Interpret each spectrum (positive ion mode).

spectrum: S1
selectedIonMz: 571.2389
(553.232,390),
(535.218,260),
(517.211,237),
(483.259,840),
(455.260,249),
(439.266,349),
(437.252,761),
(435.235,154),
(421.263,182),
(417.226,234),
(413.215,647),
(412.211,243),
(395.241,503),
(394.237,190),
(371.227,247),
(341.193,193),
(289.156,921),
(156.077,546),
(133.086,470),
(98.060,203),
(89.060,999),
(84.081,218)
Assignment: Neutral losses: 2 H2O to 535.218. By mass alone: 156.077 C6H10N3O2+, 133.086 C6H13O3+, 98.060 C5H8NO+, 89.060 C4H9O2+, 84.081 C5H10N+. Often a marker: 133.086 (polyethylene glycol unit), 89.060 (polyethylene glycol unit), 84.081 (lysine or pipecolate immonium); isomers are possible. RT 9.2 min.

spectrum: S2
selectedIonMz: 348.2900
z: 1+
(348.290,999) [precursor],
(276.197,98),
(270.150,80),
(262.182,93),
(248.238,98) [C17H30N+],
(248.166,408) [C15H22NO2+],
(235.156,66) [C14H21NO2+•],
(234.222,271) [C16H28N+],
(217.195,115) [C16H25+],
(206.191,83) [C14H24N+],
(161.132,73) [C12H17+],
(147.117,91) [C11H15+],
(133.101,107) [C10H13+],
(121.101,67) [C9H13+],
(119.085,70) [C9H11+],
(105.070,120) [C8H9+],
(95.085,77) [C7H11+],
(91.054,216) [C7H7+],
(86.096,72) [C5H12N+],
(81.070,70) [C6H9+],
(72.081,65) [C4H10N+],
(69.070,138) [C5H9+]
Assignment: The ion is C22H38NO2+. A better scan would help confirm this. RT 9.0 min.

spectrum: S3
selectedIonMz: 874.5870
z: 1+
(818.952,38),
(817.951,43),
(466.298,999) [C26H44NO4S+],
(341.284,130) [C24H37O+],
(323.273,101) [C24H35+],
(126.021,144) [C2H8NO3S+]
Assignment: Ion C50H84NO9S+, likely [M+H]+ of C50H83NO9S; structure open. Likely class: Steroids and steroid derivatives. RT 9.1 min.

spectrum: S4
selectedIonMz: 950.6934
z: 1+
(560.269,362) [C26H42NO12+],
(559.270,90),
(528.339,65) [C24H50NO11+],
(487.323,910),
(486.321,999) [C29H44NO5+],
(484.363,86) [C27H50NO6+],
(431.319,187) [C30H41NO+•],
(413.306,239) [C27H41O3+],
(194.197,48),
(142.938,76),
(115.086,39)
Assignment: Tentative composition C54H96NO12+. Another ion of the same compound would help confirm this. RT 8.9 min.

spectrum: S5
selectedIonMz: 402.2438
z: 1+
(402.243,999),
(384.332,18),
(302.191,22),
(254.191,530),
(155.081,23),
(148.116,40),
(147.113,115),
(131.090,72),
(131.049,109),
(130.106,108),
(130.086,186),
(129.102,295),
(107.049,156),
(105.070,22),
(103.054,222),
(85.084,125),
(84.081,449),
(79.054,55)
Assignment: By mass alone: 147.113 C6H15N2O2+, 130.086 C6H12NO2+, 129.102 C6H13N2O+, 107.049 C7H7O+, 103.054 C8H7+, 84.081 C5H10N+, 79.054 C6H7+. Often a marker: 84.081 (lysine or pipecolate immonium); isomers are possible. RT 9.0 min.

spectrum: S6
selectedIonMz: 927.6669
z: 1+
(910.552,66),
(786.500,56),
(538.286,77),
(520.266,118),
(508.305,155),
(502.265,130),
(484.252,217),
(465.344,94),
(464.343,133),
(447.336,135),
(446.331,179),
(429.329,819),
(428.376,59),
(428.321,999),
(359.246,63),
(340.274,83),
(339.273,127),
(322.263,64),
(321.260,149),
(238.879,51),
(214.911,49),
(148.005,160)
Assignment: The ion is C54H91N2O10+. RT 9.0 min.

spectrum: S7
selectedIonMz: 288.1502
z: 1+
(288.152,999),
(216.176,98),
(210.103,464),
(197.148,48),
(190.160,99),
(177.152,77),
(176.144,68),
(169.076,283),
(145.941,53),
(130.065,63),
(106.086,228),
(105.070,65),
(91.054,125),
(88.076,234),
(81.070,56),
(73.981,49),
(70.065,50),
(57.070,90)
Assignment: Neutral losses: C6H6 to 210.103. By mass alone: 130.065 C9H8N+, 105.070 C8H9+, 91.054 C7H7+, 88.076 C4H10NO+, 81.070 C6H9+, 70.065 C4H8N+, 57.070 C4H9+. Often a marker: 91.054 (benzyl or tropylium); isomers are possible. RT 9.2 min.

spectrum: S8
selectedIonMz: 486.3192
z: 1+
(486.319,999) [precursor],
(468.307,80) [C27H43NNaO4+],
(445.204,160),
(412.248,36),
(397.273,159),
(373.189,26),
(371.169,24),
(355.172,39),
(284.165,37),
(253.195,32) [C19H25+],
(159.116,27) [C12H15+],
(145.101,26) [C11H13+],
(128.107,36) [C7H14NO+],
(120.081,28) [C8H10N+],
(112.037,33) [C3H7NNaO2+],
(109.101,25) [C8H13+],
(107.086,24) [C8H11+],
(91.054,24) [C7H7+],
(89.059,72),
(86.097,24) [C5H12N+],
(84.080,43) [C5H10N+],
(70.065,49) [C4H8N+]
Assignment: The ion is C27H45NNaO5+. Likely class: Steroids and steroid derivatives. Another ion of the same compound would help confirm this. RT 9.0 min.

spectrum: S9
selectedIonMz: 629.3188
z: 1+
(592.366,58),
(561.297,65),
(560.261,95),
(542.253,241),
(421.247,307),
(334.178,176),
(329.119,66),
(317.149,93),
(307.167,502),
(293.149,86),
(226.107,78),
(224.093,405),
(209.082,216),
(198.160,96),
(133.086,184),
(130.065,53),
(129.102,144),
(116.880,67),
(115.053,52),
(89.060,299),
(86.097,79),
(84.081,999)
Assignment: By mass alone: 133.086 C6H13O3+, 130.065 C9H8N+, 129.102 C6H13N2O+, 89.060 C4H9O2+, 86.097 C5H12N+, 84.081 C5H10N+. Often a marker: 133.086 (polyethylene glycol unit), 89.060 (polyethylene glycol unit), 84.081 (lysine or pipecolate immonium); isomers are possible. RT 9.2 min.

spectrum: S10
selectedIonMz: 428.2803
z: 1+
(428.281,394) [precursor],
(410.271,280) [C26H36NO3+],
(353.249,154) [C24H33O2+],
(335.239,959),
(317.228,185) [C24H29+],
(307.244,407),
(283.243,245),
(227.144,183) [C16H19O+],
(215.180,157) [C16H23+],
(213.165,150) [C16H21+],
(211.149,151) [C16H19+],
(201.164,151) [C15H21+],
(199.149,159) [C15H19+],
(197.133,304) [C15H17+],
(159.117,202) [C12H15+],
(158.081,999) [C7H12NO3+],
(147.117,147) [C11H15+],
(145.101,145) [C11H13+],
(107.086,146) [C8H11+],
(95.086,153) [C7H11+],
(90.055,187) [C3H8NO2+],
(76.039,649) [C2H6NO2+]
Assignment: [M+H-2H2O]+ of C26H41NO6; a weak lead is 7-oxo-glycodeoxycholate, CC(CCC(=O)NCC(=O)O)C1CCC2C3C(=O)CC4CC(O)CCC4(C)C3CC(O)C12C or something close to it. Likely class: Steroids and steroid derivatives. RT 8.9 min.
Candidates for C26H41NO6 [M+H-2H2O]+, with the chance of each: 7-oxo-glycodeoxycholate, CC(CCC(=O)NCC(=O)O)C1CCC2C3C(=O)CC4CC(O)CCC4(C)C3CC(O)C12C, p=26% | something else, p=74%

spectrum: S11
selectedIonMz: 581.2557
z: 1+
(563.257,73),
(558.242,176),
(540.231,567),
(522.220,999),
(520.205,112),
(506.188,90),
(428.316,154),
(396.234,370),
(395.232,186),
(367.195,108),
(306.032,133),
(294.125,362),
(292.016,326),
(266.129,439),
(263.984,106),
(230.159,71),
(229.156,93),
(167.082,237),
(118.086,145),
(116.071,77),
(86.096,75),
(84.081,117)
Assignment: Candidate ion formulas, none certain: C27H42N4O6PS+ 0.14. By mass alone: 167.082 C8H11N2O2+, 118.086 C5H12NO2+, 116.071 C5H10NO2+, 86.096 C5H12N+, 84.081 C5H10N+. RT 9.1 min.

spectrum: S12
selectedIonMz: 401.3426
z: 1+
(383.297,999),
(255.212,325) [C19H27+],
(241.196,274) [C18H25+],
(239.181,244),
(227.180,499) [C17H23+],
(213.165,466) [C16H21+],
(199.149,323) [C15H19+],
(173.133,307) [C13H17+],
(171.117,250) [C13H15+],
(159.117,567) [C12H15+],
(147.117,337) [C11H15+],
(145.101,735) [C11H13+],
(135.117,257) [C10H15+],
(133.101,261) [C10H13+],
(119.086,312) [C9H11+],
(109.101,419) [C8H13+],
(107.086,375) [C8H11+],
(105.070,260) [C8H9+],
(95.085,503) [C7H11+],
(93.070,243) [C7H9+],
(83.086,245) [C6H11+],
(81.070,362) [C6H9+]
Assignment: The ion is C27H45O2+. Likely class: Steroids and steroid derivatives. RT 9.2 min.

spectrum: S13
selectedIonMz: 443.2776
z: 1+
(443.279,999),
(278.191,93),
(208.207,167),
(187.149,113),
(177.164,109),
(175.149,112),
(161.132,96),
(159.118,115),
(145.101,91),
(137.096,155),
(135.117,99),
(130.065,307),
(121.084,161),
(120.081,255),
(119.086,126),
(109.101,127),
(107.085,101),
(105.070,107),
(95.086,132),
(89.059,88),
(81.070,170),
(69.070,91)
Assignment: By mass alone: 161.132 C12H17+, 145.101 C11H13+, 135.117 C10H15+, 130.065 C9H8N+, 120.081 C8H10N+, 119.086 C9H11+, 109.101 C8H13+, 107.085 C8H11+, 105.070 C8H9+, 95.086 C7H11+, 89.059 C4H9O2+, 81.070 C6H9+, 69.070 C5H9+. Often a marker: 130.065 (indole methylene), 120.081 (phenylalanine immonium), 89.059 (polyethylene glycol unit); isomers are possible. RT 9.2 min.

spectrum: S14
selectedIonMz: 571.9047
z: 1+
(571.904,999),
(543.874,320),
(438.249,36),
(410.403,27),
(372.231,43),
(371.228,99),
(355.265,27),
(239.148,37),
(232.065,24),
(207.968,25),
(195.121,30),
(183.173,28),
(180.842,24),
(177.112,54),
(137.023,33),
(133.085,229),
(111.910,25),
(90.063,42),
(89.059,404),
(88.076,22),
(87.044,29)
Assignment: Neutral losses: C2H4 to 543.874. By mass alone: 89.059 C4H9O2+, 88.076 C4H10NO+, 87.044 C4H7O2+. Often a marker: 89.059 (polyethylene glycol unit); isomers are possible. RT 9.1 min.

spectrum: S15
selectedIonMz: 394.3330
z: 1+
(394.334,81) [precursor],
(322.275,999) [C20H36NO2+],
(266.174,331) [C15H24NO3+],
(265.171,137),
(263.126,64),
(250.181,42) [C15H24NO2+],
(207.199,33),
(206.191,106) [C14H24N+],
(178.159,49) [C12H20N+],
(164.144,81) [C11H18N+],
(136.112,83) [C9H14N+],
(73.065,160) [C4H9O+],
(69.070,37)
Assignment: Tentative composition C24H44NO3+. RT 9.1 min.

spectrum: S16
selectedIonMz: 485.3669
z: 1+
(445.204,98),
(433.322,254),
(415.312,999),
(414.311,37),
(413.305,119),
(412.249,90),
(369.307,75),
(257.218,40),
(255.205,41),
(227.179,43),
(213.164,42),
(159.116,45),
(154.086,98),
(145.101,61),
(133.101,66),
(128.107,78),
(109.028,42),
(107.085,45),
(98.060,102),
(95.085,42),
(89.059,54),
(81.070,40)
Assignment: By mass alone: 145.101 C11H13+, 133.101 C10H13+, 89.059 C4H9O2+. RT 8.9 min.

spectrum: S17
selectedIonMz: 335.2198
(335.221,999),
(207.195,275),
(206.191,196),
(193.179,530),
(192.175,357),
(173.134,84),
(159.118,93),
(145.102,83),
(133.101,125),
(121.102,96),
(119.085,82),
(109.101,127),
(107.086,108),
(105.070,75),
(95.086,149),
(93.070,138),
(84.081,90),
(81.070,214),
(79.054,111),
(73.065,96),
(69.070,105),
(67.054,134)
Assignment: By mass alone: 133.101 C10H13+, 121.102 C9H13+, 109.101 C8H13+, 107.086 C8H11+, 105.070 C8H9+, 95.086 C7H11+, 93.070 C7H9+, 84.081 C5H10N+, 81.070 C6H9+, 79.054 C6H7+, 73.065 C4H9O+, 69.070 C5H9+, 67.054 C5H7+. Often a marker: 84.081 (lysine or pipecolate immonium); isomers are possible. RT 9.3 min.

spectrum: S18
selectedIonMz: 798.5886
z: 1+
(391.285,999) [C24H39O4+],
(373.274,906) [C24H37O3+],
(355.263,646) [C24H35O2+],
(337.252,170) [C24H33O+],
(327.267,33),
(319.242,32),
(309.258,470) [C23H33+],
(145.101,44) [C11H13+]
Assignment: Tentatively 12-Ketolithocholic acid, CC(CCC(=O)O)C1CCC2C3CCC4CC(O)CCC4(C)C3CC(=O)C12C (C24H38O4, [2M+NH4]+). Likely class: Steroids and steroid derivatives. Another ion of the same compound would help confirm this. RT 9.1 min.

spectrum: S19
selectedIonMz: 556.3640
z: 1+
(520.346,176),
(502.335,311),
(482.251,118),
(371.229,410) [C19H33NO6+•],
(339.270,141),
(337.254,621) [C24H33O+],
(321.260,89),
(319.244,316),
(248.128,91) [C14H18NO3+],
(246.150,280),
(228.139,100) [C15H18NO+],
(227.143,142) [C16H19O+],
(213.165,153) [C16H21+],
(209.133,162) [C16H17+],
(182.081,217) [C9H12NO3+],
(166.086,876) [C9H12NO2+],
(165.055,105) [C9H9O3+],
(136.076,101) [C8H10NO+],
(133.086,573),
(120.081,517) [C8H10N+],
(89.060,999),
(84.081,91) [C5H10N+]
Assignment: Likely Phe-CA, CC(CCC(=O)NC(Cc1ccccc1)C(=O)O)C1CCC2C3C(O)CC4CC(O)CCC4(C)C3CC(O)C12C or a close isomer (C33H49NO6, [M+H]+). Likely class: Steroids and steroid derivatives. RT 8.9 min.
Candidates for C33H49NO6 [M+H]+, with the chance of each: Phe-CA, CC(CCC(=O)NC(Cc1ccccc1)C(=O)O)C1CCC2C3C(O)CC4CC(O)CCC4(C)C3CC(O)C12C, p=16% | something else, p=84%

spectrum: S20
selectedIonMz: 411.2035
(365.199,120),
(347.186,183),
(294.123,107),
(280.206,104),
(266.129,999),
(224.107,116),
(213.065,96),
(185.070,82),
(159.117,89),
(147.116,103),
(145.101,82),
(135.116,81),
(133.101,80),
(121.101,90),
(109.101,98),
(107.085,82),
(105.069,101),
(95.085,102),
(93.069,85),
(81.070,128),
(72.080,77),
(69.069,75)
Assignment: Candidate ion formulas, none certain: C22H27N4O4+ 0.72. If right, neutral C22H26N4O4, [M+H]+. Under C22H27N4O4+: main product ions: 365.199 C21H25N4O2+, 347.186 C21H23N4O+, 294.123 C17H16N3O2+, 280.206 C20H26N+, 266.129 C16H16N3O+, 224.107 C15H14NO+, 213.065 C12H9N2O2+, 185.070 C11H9N2O+, 159.117 C12H15+, 147.116 C11H15+, 145.101 C11H13+, 135.116 C10H15+, 133.101 C10H13+, 121.101 C9H13+, 109.101 C8H13+, 107.085 C8H11+, 105.069 C8H9+, 95.085 C7H11+, 93.069 C7H9+, 81.070 C6H9+, 72.080 C4H10N+, 69.069 C5H9+. Neutral losses: CH2O2 to 365.199, CH2O2 + H2O to 347.186. RT 9.0 min.

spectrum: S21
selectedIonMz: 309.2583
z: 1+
(309.259,379) [precursor],
(215.180,158) [C16H23+],
(213.164,160) [C16H21+],
(201.164,231) [C15H21+],
(199.149,171) [C15H19+],
(161.133,159) [C12H17+],
(159.117,154) [C12H15+],
(149.133,369) [C11H17+],
(147.117,233) [C11H15+],
(145.101,999) [C11H13+],
(133.101,127) [C10H13+],
(121.101,159) [C9H13+],
(119.086,160) [C9H11+],
(109.101,246) [C8H13+],
(107.085,316) [C8H11+],
(105.070,228) [C8H9+],
(95.085,331) [C7H11+],
(93.070,234) [C7H9+],
(91.054,111) [C7H7+],
(81.070,287) [C6H9+],
(79.054,139) [C6H7+],
(67.054,179) [C5H7+]
Assignment: Tentative composition C23H33+. May be an in-source fragment. RT 9.1 min.

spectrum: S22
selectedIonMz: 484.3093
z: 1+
(467.302,452),
(414.312,137),
(372.252,93) [C23H34NO3+],
(357.197,118) [C18H31NO4S+•],
(342.289,320),
(324.278,258),
(300.198,936),
(216.183,108),
(159.117,92) [C12H15+],
(147.117,102) [C11H15+],
(145.102,98) [C11H13+],
(135.117,152) [C10H15+],
(126.022,999) [C2H8NO3S+],
(121.101,110) [C9H13+],
(119.086,86) [C9H11+],
(109.101,121) [C8H13+],
(107.086,113) [C8H11+],
(95.086,158) [C7H11+],
(89.060,145),
(84.081,216) [C5H10N+],
(81.070,151) [C6H9+],
(70.065,182) [C4H8N+]
Assignment: Likely Taurolithocholic acid, CC(CCC(=O)NCCS(=O)(=O)O)C1CCC2C3CCC4CC(O)CCC4(C)C3CCC12C or a close isomer (C26H45NO5S, [M+H]+). RT 9.1 min.

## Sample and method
Organism: Burkholderia
Mass spectrometer: Orbitrap ID-X
Medium: 2S4G
Extract: butanol
Method: Orbitrap ID-X LC-MS/MS
Study: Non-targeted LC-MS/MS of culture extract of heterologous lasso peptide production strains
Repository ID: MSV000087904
